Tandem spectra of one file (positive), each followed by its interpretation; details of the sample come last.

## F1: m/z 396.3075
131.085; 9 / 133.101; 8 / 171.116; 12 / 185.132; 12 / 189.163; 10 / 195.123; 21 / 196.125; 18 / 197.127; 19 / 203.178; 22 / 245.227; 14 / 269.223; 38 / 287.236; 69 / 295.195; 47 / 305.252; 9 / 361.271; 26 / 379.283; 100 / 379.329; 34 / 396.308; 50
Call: A weak lead: MG 20:4, C23H38O4, [M+NH4]+. RT = 2.2 min.
Peaks:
- 131.085: C10H11+
- 133.101: C10H13+
- 171.116: C13H15+
- 185.132: C14H17+
- 189.163: C14H21+
- 196.125: C15H16+•
- 245.227: C18H29+
- 287.236: C20H31O+
- 361.271: C23H37O3+ (H2O + NH3 lost)
- 379.283: C23H39O4+ (NH3 lost)
- 396.308: C23H42NO4+ (precursor)

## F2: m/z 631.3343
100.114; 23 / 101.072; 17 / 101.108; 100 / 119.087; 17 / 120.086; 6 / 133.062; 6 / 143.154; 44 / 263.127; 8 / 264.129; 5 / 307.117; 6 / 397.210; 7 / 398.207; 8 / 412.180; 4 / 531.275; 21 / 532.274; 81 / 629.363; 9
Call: Fragments with one fitting formula: 143.154 C8H19N2+, 101.108 C5H13N2+, 101.072 C4H9N2O+. RT = 2.2 min

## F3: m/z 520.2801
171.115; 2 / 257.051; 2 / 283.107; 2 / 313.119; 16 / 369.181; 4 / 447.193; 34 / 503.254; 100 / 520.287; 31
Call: Candidate ion formulas, none certain: C25H43N3NaO5S+, score 0.12. Neutral losses: NH3 to 503.254. RT = 2.0 min

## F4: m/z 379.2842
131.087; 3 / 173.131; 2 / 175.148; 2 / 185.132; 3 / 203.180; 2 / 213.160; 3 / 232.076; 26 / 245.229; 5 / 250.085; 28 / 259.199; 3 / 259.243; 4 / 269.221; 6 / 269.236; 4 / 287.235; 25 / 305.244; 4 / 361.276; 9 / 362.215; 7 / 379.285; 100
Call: Ion formula C23H39O4+; adduct and structure open. A better scan would help confirm this. RT = 2.2 min

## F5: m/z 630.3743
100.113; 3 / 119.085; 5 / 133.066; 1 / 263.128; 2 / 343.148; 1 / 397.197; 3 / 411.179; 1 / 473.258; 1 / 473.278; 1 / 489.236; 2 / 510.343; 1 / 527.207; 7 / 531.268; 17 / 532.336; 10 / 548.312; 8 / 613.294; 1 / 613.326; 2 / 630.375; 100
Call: Fragments with one fitting formula: 119.085 C9H11+, 100.113 C6H14N+. RT = 2.0 min

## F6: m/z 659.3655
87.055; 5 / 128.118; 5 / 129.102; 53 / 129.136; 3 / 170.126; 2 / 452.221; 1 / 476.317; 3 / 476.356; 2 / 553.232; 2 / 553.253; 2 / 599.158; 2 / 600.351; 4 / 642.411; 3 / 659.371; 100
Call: Fragments with one fitting formula: 129.102 C6H13N2O+, 128.118 C6H14N3+, 87.055 C3H7N2O+. RT = 2.2 min

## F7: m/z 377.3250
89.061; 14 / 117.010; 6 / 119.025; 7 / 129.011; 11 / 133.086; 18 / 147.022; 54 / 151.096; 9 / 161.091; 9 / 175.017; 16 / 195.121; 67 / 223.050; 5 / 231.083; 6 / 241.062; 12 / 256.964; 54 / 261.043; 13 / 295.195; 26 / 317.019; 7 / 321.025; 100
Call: Best ion formula, uncertain: C21H45O5+. RT = 2.2 min

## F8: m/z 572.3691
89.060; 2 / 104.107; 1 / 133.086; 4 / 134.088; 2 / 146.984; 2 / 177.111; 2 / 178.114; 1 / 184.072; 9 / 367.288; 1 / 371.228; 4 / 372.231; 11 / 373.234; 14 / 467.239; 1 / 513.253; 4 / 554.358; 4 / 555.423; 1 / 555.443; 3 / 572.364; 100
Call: Candidate ion formulas, none certain: C28H56NNaO7P+, score 0.09. Neutral losses: H2O to 554.358. Fragments with one fitting formula: 133.086 C6H13O3+, 104.107 C5H14NO+, 89.060 C4H9O2+. Commonly read as 133.086 (polyethylene glycol unit), 89.060 (polyethylene glycol unit), though other structures fit. RT = 1.9 min

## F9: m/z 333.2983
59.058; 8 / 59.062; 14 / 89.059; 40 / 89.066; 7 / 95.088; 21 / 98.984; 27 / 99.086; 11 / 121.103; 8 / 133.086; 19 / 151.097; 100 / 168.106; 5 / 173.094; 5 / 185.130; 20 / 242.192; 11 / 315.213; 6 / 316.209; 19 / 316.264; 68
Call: Ion formula C19H41O4+; adduct and structure open. This ion alone may not settle the call. RT = 2.3 min

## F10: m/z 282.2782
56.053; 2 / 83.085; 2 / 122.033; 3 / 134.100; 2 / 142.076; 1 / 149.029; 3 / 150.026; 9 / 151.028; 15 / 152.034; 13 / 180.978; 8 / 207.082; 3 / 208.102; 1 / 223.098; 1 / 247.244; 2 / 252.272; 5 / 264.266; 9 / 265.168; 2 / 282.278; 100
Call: Best ion formula, uncertain: C18H36NO+. RT = 1.9 min

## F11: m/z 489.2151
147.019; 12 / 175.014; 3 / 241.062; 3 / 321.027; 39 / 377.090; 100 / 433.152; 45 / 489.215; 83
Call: Best ion formula, uncertain: C23H39O7P2+. This ion alone may not settle the call. RT = 2.1 min.
Peaks:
- 321.027: C11H15O7P2+
- 377.090: C15H23O7P2+
- 433.152: C19H31O7P2+ (C4H8 lost)
- 489.215: C23H39O7P2+ (precursor)

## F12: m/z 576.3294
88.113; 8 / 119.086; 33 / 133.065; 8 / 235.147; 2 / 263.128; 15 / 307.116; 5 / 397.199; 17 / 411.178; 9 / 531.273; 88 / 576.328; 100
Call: Candidate ion formulas, none certain: C35H46NO6+, score 0.31; C28H51NO9P+, score 0.24. Neutral losses: C2H7N to 531.273. Fragments with one fitting formula: 119.086 C9H11+. RT = 2.1 min

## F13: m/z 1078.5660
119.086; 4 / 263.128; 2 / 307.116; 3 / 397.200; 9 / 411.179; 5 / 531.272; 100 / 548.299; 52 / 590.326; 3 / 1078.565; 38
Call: Best ion formula, uncertain: C66H80NO12+. This ion alone may not settle the call. Much of the strong signal is not assigned to this ion. RT = 2.1 min

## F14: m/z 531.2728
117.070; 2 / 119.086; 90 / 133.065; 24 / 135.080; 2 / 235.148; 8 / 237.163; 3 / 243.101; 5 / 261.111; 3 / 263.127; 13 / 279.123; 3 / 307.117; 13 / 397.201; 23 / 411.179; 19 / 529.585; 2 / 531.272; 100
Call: Best ion formula, uncertain: C33H39O6+. This ion alone may not settle the call. RT = 2.2 min.
Peaks:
- 119.086: C9H11+
- 133.065: C9H9O+
- 235.148: C18H19+
- 243.101: C15H15O3+
- 263.127: C15H19O4+
- 307.117: C16H19O6+
- 397.201: C24H29O5+
- 411.179: C24H27O6+
- 531.272: C33H39O6+ (precursor)

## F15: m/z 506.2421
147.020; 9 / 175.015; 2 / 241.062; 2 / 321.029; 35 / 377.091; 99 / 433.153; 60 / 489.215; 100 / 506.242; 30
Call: C23H42NO7P2+; most likely C23H38O7P2 as [M+NH4]+. No structure assigned. RT = 2.1 min.
Peaks:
- 147.020: C5H8O3P+
- 321.029: C11H15O7P2+
- 377.091: C15H23O7P2+
- 433.153: C19H31O7P2+ (C4H11N lost)
- 489.215: C23H39O7P2+ (NH3 lost)
- 506.242: C23H42NO7P2+ (precursor)
Candidates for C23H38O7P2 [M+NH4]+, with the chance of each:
- CC(C)(C)c1cc(C(C)(C)C)c(OP2OCC3(CO2)COP(=O)(O)OC3)c(C(C)(C)C)c1 (in silico) 18%
- not listed 82%

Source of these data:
Organism or sample type: Mus musculus
Treatment: high-fat diet plus streptozotocin
Material: sciatic nerve
Time: 16 weeks of age
Strain: C57BL/6
Title: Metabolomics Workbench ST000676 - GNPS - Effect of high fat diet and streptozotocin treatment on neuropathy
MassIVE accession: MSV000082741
